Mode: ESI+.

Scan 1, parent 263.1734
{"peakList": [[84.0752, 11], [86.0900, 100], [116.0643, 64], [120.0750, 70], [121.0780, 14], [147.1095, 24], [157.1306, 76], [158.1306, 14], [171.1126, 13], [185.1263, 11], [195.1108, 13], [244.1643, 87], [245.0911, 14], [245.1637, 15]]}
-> Best ion formula, uncertain: C15H23N2O2+. This scan alone may not settle the call. Much of the strong signal is not assigned to this ion. RT = 1.8 min

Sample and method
Study organism: Homo sapiens
Acquired on: maXis
This injection: medium: tryptic soy broth; method: C18 reverse phase, positive ESI, maXis Impact HD; extract: SPE, 100% methanol elution; strain: Corynebacterium sp. HFH0082; material: culture supernatant; setting: aerobic
Project: HMP cultures full set
Keywords: bacteria, cultures, gut
